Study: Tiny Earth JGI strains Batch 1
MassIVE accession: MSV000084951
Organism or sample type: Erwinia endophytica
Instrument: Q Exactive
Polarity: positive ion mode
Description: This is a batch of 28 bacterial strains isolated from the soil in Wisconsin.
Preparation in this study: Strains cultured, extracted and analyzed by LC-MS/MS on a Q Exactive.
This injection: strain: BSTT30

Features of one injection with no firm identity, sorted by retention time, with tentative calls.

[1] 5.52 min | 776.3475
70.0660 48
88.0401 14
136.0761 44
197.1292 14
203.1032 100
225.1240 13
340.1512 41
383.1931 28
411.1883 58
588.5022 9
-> Likely formula C35H49N7O13 ([M+H]+, ion C35H50N7O13+).
Structure candidates for C35H49N7O13 [M+H]+, most likely first: CC(C)CC(NC(=O)C1CCC(=O)N1)C(=O)NC(CC(=O)O)C(=O)NC(C)C(=O)NC(Cc1ccc(O)cc1)C(=O)N1CCCC1C(=O)NC(CO)C(=O)O (in silico), p=0.13; CCC(C)C(NC(=O)C1CCC(=O)N1)C(=O)NC(CC(=O)O)C(=O)NC(C)C(=O)NC(Cc1ccc(O)cc1)C(=O)N1CCCC1C(=O)NC(CO)C(=O)O (in silico), p=0.05; something else, p=0.82
Peak formulas, by exact mass: 340.1512 = C15H22N3O6+; 225.1240 = C11H17N2O3+; 203.1032 = C8H15N2O4+; 197.1292 = C10H17N2O2+; 136.0761 = C8H10NO+; 88.0401 = C3H6NO2+; 70.0660 = C4H8N+

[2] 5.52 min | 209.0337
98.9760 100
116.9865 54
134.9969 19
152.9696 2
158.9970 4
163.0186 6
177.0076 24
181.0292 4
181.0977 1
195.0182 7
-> Likely calcium adduct ion: CaC5H13O6+.

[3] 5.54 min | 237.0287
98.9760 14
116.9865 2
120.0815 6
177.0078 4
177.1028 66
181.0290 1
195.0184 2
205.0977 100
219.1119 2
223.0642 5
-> Likely calcium adduct ion: CaC7H12NO4Na+. This scan alone may not settle the call.

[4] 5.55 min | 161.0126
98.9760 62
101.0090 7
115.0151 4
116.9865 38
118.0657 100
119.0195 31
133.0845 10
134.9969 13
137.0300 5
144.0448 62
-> Likely magnesium adduct ion: MgC4H9O3S+.

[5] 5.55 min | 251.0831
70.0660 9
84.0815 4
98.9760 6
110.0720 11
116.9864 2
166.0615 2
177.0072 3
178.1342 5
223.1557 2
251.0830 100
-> Composition C10H16N2NaO2S+; not identified further. Another ion of the same compound would help confirm this.
Peak formulas, by exact mass: 251.0830 = precursor; 84.0815 = C5H10N+; 70.0660 = C4H8N+

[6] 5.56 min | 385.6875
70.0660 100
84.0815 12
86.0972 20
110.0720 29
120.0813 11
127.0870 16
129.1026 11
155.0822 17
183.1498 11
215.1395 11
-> Small ions: 155.0822 C7H11N2O2+, 129.1026 C6H13N2O+, 127.0870 C6H11N2O+, 120.0813 C8H10N+, 110.0720 C5H8N3+, 86.0972 C5H12N+, 84.0815 C5H10N+.

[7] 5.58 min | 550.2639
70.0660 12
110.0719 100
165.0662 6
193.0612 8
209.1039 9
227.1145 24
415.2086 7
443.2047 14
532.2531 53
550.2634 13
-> Ion formula probably C24H36N7O8+.
Peak formulas, by exact mass: 550.2634 = precursor; 532.2531 = C24H34N7O7+ (H2O lost); 443.2047 = C21H27N6O5+; 415.2086 = C19H31N2O8+; 227.1145 = C9H15N4O3+; 209.1039 = C9H13N4O2+; 193.0612 = C9H9N2O3+; 165.0662 = C8H9N2O2+; 110.0719 = C5H8N3+; 70.0660 = C4H8N+

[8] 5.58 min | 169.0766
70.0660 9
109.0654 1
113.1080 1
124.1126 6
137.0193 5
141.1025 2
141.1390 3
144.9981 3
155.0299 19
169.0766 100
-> Ion formula probably C11H9N2+. This spectrum alone may not be enough to confirm it.
